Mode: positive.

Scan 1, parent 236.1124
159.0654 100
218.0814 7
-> Likely triacetin, CC(=O)OCC(COC(C)=O)OC(C)=O (C9H14O6, [M+NH4]+). Retention time: 0.6 min.
Possible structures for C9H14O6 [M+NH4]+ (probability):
  triacetin, CC(=O)OCC(COC(C)=O)OC(C)=O 0.81
  1,1-diacetyloxypropan-2-yl acetate, CC(=O)OC(C)C(OC(C)=O)OC(C)=O 0.04
  not listed 0.15

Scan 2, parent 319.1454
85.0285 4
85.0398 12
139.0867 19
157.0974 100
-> Small ions: 157.0974 C7H13N2O2+, 139.0867 C7H11N2O+, 85.0398 C3H5N2O+. Candidate ion formulas, none certain: C20H19N2O2+ (score 0.16, explains 95%). Retention time: 0.7 min.

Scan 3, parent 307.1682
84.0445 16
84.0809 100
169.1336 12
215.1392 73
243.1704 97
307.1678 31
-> Small ions: 169.1336 C9H17N2O+, 84.0809 C5H10N+, 84.0445 C4H6NO+. Commonly read as 84.0809 (lysine or pipecolate immonium), 84.0445 (glutamate or glutamine fragment), though other structures fit. Candidate ion formulas, none certain: C13H27N2O4S+ (score 0.36, explains 83%). Retention time: 1.2 min.

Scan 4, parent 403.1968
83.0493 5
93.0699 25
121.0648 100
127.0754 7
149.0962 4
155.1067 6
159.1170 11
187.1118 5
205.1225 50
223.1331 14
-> Precursor loses C6H12O6 to 223.1331. Peaks explained: 205.1225 C13H17O2+, 121.0648 C8H9O+, 93.0699 C7H9+. C19H31O9+; most likely C19H30O9 as [M+H]+. No structure assigned. Retention time: 1.5 min.

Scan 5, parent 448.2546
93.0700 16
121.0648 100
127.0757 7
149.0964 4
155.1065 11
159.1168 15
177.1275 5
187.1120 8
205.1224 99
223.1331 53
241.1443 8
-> Ion formula probably C21H38NO9+. Retention time: 1.5 min.

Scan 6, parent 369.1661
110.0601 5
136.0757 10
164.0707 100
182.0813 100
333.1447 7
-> Ion formula probably C17H25N2O7+. Another ion of the same compound would help confirm this. Retention time: 1.6 min.

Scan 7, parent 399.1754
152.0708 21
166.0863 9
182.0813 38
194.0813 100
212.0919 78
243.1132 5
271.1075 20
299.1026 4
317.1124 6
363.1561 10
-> Fragments: 212.0919 C10H14NO4+, 194.0813 C10H12NO3+, 182.0813 C9H12NO3+, 152.0708 C8H10NO2+. Ion formula probably C18H27N2O8+. Retention time: 1.7 min.

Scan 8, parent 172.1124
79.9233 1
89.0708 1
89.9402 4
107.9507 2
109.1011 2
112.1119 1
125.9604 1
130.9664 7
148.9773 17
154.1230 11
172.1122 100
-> Likely inorganic or metal-containing ion. This scan alone may not settle the call. Retention time: 1.7 min.

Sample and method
Species: Cucumis melo
Acquired on: Q Exactive
Study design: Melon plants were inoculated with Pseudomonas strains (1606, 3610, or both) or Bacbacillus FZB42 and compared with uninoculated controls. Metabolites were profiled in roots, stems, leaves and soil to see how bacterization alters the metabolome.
Material: leaf 4
Treatment: Pseudomonas 3610
Dataset: bacterized plants
Keywords: Bacterized plants
